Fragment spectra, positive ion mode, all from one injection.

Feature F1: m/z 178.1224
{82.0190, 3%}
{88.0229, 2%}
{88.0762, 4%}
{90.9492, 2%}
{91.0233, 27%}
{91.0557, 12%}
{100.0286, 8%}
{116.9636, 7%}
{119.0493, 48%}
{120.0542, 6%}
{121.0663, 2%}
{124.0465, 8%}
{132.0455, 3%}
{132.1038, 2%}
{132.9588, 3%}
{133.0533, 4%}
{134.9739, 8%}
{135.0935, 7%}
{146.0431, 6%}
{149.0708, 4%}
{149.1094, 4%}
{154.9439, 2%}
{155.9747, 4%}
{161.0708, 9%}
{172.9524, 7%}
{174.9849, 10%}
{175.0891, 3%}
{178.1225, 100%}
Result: Ion formula C11H16NO+; adduct and structure open. A better scan would help confirm this. Elutes at 1.9 min.

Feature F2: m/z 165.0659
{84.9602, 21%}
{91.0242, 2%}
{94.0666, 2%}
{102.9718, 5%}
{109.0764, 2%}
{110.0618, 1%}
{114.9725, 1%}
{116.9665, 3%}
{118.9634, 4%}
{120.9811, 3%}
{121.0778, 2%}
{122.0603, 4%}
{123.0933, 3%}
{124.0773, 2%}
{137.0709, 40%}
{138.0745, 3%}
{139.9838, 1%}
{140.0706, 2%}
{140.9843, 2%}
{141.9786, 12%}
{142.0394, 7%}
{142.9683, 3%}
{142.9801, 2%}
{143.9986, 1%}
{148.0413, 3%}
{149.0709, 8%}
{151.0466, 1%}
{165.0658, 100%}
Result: Ion formula probably C8H9N2O2+. Elutes at 1.9 min.

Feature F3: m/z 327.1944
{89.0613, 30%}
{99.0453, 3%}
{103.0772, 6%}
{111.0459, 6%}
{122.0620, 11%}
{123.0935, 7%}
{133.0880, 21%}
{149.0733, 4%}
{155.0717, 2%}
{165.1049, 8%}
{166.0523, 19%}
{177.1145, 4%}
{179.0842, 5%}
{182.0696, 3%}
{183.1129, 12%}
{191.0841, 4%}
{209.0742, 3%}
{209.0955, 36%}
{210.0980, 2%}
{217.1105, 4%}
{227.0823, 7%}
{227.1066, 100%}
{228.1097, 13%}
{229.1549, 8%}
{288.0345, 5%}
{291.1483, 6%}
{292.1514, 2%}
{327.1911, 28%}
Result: Ion formula probably C21H27O3+. The call may need more than this one scan. (p = 0.60). Elutes at 1.9 min.
Annotated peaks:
  m/z 227.1066 C15H15O2+ loss of C6H12O
  m/z 209.0955 C15H13O+ loss of C6H14O2

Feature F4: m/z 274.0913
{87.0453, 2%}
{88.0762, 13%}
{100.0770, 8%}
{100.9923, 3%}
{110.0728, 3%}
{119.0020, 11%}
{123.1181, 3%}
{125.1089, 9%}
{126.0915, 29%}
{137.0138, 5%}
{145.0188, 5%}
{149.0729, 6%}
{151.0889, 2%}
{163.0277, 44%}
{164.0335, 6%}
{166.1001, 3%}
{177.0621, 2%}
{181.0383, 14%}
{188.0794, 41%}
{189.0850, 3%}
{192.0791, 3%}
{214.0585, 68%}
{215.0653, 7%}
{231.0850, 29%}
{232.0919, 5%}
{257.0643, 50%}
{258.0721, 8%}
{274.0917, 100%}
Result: Ion formula probably C10H13N5NaO3+. (p = 0.59). Elutes at 2.0 min.
Annotated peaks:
  m/z 274.0917 C10H13N5NaO3+ precursor
  m/z 257.0643 C10H10N4NaO3+ loss of NH3
  m/z 231.0850 C9H12N4NaO2+ loss of HNCO
  m/z 214.0585 C9H9N3NaO2+ loss of CH4N2O
  m/z 181.0383 C9H6N2NaO+ loss of CH7N3O2
  m/z 126.0915 C7H12NO+ loss of C3HN4NaO2
  m/z 125.1089 C7H13N2+ loss of C3N3NaO3
  m/z 100.0770 C5H10NO+ loss of C5H3N4NaO2
  m/z 88.0762 C4H10NO+ loss of C6H3N4NaO2

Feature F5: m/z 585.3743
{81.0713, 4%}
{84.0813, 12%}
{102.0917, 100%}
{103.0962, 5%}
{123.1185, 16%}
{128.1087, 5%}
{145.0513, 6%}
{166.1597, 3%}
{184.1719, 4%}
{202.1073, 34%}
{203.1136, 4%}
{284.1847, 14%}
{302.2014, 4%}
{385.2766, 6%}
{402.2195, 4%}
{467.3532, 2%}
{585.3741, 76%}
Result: Ion formula probably C30H53N2O9+. (p = 0.69). Elutes at 2.0 min.
Annotated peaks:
  m/z 585.3741 C30H53N2O9+ precursor
  m/z 284.1847 C15H26NO4+
  m/z 202.1073 C9H16NO4+
  m/z 145.0513 C6H9O4+
  m/z 128.1087 C7H14NO+
  m/z 123.1185 C9H15+
  m/z 102.0917 C5H12NO+
  m/z 84.0813 C5H10N+
  m/z 81.0713 C6H9+
Chance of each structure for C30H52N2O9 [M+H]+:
  CC1(C)CC(OC(=O)CCC(=O)OC2CC(C)(C)N(CCOC(=O)CCC(=O)O)C(C)(C)C2)CC(C)(C)N1CCO (in silico) (10%)
  not listed (90%)

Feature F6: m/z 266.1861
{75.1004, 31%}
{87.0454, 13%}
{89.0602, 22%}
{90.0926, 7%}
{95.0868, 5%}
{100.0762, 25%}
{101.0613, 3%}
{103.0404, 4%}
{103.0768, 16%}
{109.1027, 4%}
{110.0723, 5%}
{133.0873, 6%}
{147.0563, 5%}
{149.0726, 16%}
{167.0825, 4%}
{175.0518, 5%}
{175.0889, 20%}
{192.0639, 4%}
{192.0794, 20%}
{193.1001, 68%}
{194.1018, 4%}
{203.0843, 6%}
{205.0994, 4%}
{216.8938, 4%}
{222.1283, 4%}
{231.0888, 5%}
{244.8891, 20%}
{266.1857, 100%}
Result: Ion formula C14H24N3O2+; adduct and structure open. A better scan would help confirm this. Elutes at 2.0 min.

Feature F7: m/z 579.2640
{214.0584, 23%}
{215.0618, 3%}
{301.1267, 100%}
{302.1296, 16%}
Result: Ion formula probably C24H44NaO14+. This ion alone may not settle the call. (p = 0.72). Elutes at 2.0 min.

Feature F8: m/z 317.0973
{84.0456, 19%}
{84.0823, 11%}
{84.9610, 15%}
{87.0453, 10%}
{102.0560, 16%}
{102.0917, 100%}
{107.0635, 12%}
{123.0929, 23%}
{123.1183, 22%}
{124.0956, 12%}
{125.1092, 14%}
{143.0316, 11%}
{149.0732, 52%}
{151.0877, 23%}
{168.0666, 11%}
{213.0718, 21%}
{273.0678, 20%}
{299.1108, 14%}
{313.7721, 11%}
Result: Fragments with one fitting formula: 123.0929 C7H11N2+, 102.0560 C4H8NO2+, 87.0453 C4H7O2+, 84.0823 C5H10N+, 84.0456 C4H6NO+. Possible markers: 84.0456 (glutamate or glutamine fragment). Formula: undetermined. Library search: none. Elutes at 2.0 min.

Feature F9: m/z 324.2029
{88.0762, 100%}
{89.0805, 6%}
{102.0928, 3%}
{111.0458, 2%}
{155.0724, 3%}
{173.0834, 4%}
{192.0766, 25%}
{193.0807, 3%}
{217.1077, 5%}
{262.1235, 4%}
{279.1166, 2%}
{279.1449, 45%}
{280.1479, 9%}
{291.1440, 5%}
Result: Neutral losses: C2H7N to 279.1449. Fragments with one fitting formula: 88.0762 C4H10NO+. Tentative formulas, best first: C14H30NO7+ (57% of fragment height). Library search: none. Elutes at 2.0 min.

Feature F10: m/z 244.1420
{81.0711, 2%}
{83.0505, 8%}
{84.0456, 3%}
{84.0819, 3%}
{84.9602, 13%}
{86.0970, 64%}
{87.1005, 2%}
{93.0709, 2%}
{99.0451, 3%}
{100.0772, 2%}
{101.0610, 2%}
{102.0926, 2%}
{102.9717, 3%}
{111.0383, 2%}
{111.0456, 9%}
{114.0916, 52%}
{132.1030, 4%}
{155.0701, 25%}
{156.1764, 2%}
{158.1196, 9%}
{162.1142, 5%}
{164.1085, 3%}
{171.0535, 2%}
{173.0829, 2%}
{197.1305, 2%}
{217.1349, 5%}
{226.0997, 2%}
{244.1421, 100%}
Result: Ion C12H19N3NaO+, likely [M+Na]+ of C12H19N3O; structure open. This ion alone may not settle the call. (p = 0.90). Elutes at 2.0 min.
Annotated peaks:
  m/z 244.1421 C12H19N3NaO+ precursor
  m/z 114.0916 C6H12NO+ loss of C6H7N2Na
  m/z 86.0970 C5H12N+ loss of C7H7N2NaO
  m/z 84.0819 C5H10N+ loss of C7H9N2NaO
  m/z 84.0456 C4H6NO+ loss of C8H13N2Na
  m/z 83.0505 C5H7O+ loss of C7H12N3Na

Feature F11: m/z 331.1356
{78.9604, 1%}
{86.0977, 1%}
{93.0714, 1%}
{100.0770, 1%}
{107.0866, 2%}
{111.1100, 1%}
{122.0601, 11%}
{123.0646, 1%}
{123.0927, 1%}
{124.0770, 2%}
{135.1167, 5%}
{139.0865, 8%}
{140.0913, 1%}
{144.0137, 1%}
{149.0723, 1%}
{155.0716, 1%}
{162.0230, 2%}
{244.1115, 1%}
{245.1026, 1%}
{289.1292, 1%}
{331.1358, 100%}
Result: Ion formula C13H24NaO8+; adduct and structure open. This ion alone may not settle the call. Elutes at 2.0 min.

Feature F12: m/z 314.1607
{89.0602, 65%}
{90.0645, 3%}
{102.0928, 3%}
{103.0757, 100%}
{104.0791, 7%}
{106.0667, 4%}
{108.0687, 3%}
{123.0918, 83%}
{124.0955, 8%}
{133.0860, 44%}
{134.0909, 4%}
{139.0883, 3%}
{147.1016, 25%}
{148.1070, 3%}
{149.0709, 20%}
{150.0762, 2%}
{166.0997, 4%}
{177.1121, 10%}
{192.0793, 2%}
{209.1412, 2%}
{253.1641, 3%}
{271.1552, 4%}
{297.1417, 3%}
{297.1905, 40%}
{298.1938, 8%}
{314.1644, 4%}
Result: Ion formula probably C16H20N5O2+. (p = 0.75). Elutes at 2.0 min.
Annotated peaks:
  m/z 314.1644 C16H20N5O2+ precursor
  m/z 271.1552 C15H19N4O+ loss of HNCO
  m/z 149.0709 C8H9N2O+ loss of C8H11N3O
  m/z 123.0918 C7H11N2+ loss of C9H9N3O2
  m/z 106.0667 C7H8N+
  m/z 103.0757 C5H11O2+

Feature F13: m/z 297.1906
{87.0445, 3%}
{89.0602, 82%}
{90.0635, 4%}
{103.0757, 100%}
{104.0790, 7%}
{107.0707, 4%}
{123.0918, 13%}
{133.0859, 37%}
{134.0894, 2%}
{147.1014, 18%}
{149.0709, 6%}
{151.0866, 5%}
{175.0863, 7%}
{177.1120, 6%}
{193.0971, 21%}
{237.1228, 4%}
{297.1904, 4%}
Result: [M+H]+ of C13H28O7; a weak lead is hexaethylene glycol monomethyl ether, COCCOCCOCCOCCOCCOCCO or something close to it. (p = 0.52). Elutes at 2.0 min.
Annotated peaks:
  m/z 297.1904 C13H29O7+ precursor
  m/z 177.1120 C8H17O4+ loss of C5H12O3
  m/z 147.1014 C7H15O3+ loss of C6H14O4
  m/z 107.0707 C4H11O3+ loss of C9H18O4
  m/z 103.0757 C5H11O2+ loss of C8H18O5
  m/z 89.0602 C4H9O2+
Chance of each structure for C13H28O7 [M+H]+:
  hexaethylene glycol monomethyl ether, COCCOCCOCCOCCOCCOCCO (45%)
  not listed (55%)

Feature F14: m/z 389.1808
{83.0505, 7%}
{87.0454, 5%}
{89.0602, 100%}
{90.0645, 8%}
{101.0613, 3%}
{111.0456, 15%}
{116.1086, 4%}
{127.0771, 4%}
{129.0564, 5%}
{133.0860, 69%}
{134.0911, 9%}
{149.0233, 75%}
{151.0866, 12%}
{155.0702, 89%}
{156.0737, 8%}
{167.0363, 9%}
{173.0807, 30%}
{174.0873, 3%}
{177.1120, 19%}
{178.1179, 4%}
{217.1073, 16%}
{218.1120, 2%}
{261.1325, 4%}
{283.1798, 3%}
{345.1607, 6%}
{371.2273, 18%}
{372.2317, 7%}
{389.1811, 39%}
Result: Fragments with one fitting formula: 111.0456 C6H7O2+, 89.0602 C4H9O2+, 87.0454 C4H7O2+, 83.0505 C5H7O+. Possible markers: 89.0602 (polyethylene glycol unit). Tentative formulas, best first: C19H25N4O5+ (82% of fragment height). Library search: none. Elutes at 2.0 min.

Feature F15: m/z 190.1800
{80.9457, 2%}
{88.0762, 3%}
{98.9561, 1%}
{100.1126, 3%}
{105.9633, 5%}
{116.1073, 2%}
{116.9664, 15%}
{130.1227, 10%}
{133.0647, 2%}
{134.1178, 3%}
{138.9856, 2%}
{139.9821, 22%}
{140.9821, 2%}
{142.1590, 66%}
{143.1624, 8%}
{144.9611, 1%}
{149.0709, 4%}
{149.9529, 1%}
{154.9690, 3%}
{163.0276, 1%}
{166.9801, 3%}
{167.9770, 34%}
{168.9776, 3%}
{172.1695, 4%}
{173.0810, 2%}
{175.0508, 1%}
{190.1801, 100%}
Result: Ion C10H24NO2+, likely [M+H]+ of C10H23NO2; structure open. Elutes at 2.0 min.

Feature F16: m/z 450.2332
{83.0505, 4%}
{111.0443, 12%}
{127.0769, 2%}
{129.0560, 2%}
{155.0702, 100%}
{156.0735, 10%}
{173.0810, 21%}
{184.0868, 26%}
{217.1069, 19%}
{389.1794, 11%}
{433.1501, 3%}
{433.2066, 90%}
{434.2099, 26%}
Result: [M+NH4]+ of C20H32O10, probably 1,4,7,14,17,20-hexaoxacyclohexacosane-8,13,21,26-tetrone, O=C1CCCCC(=O)OCCOCCOC(=O)CCCCC(=O)OCCOCCO1. (p = 0.73). Elutes at 2.0 min.
Annotated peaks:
  m/z 433.2066 C20H33O10+ loss of NH3
  m/z 389.1794 C18H29O9+ loss of C2H7NO
  m/z 217.1069 C10H17O5+
  m/z 111.0443 C6H7O2+
  m/z 83.0505 C5H7O+
Chance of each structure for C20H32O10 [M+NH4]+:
  1,4,7,14,17,20-hexaoxacyclohexacosane-8,13,21,26-tetrone, O=C1CCCCC(=O)OCCOCCOC(=O)CCCCC(=O)OCCOCCO1 (73%)
  not listed (27%)

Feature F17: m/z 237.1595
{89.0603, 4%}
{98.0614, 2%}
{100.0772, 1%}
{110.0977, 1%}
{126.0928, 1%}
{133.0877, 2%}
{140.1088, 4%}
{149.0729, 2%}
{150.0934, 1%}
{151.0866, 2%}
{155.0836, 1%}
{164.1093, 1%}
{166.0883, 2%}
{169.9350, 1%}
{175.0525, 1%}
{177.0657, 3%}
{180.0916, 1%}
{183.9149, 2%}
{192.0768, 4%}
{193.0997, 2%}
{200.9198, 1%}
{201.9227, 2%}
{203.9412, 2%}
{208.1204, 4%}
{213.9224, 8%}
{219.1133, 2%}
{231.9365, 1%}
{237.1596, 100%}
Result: Ion formula probably C13H21N2O2+. A better scan would help confirm this. Elutes at 2.1 min.

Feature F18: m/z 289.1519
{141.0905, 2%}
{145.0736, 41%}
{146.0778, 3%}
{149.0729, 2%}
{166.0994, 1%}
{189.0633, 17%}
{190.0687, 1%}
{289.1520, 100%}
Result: Ion formula probably C14H22N2NaO3+. (p = 0.69). Elutes at 2.1 min.
Annotated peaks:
  m/z 289.1520 C14H22N2NaO3+ precursor
  m/z 189.0633 C8H10N2NaO2+ loss of C6H12O
  m/z 145.0736 C7H10N2Na+ loss of C7H12O3

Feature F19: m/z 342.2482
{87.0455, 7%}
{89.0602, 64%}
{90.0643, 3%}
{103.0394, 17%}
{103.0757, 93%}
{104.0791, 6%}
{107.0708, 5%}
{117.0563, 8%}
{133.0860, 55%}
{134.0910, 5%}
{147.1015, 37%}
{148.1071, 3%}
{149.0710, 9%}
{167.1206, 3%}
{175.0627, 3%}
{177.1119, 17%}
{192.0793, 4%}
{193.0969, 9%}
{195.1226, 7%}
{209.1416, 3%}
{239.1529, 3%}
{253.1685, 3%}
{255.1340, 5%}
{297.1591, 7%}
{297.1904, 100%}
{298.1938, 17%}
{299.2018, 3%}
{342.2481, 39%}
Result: Ion C15H36NO7+, likely [M+NH4]+ of C15H32O7; structure open. A better scan would help confirm this. (p = 0.76). Elutes at 2.1 min.
Annotated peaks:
  m/z 342.2481 C15H36NO7+ precursor
  m/z 297.1904 C13H29O7+ loss of C2H7N
  m/z 195.1226 C8H19O5+ loss of C7H17NO2
  m/z 177.1119 C8H17O4+ loss of C7H19NO3
  m/z 147.1015 C7H15O3+ loss of C8H21NO4
  m/z 117.0563 C5H9O3+
  m/z 107.0708 C4H11O3+
  m/z 103.0757 C5H11O2+
  m/z 103.0394 C4H7O3+
  m/z 89.0602 C4H9O2+
  m/z 87.0455 C4H7O2+

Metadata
Organism: Homo sapiens
Instrument: Q Exactive
Study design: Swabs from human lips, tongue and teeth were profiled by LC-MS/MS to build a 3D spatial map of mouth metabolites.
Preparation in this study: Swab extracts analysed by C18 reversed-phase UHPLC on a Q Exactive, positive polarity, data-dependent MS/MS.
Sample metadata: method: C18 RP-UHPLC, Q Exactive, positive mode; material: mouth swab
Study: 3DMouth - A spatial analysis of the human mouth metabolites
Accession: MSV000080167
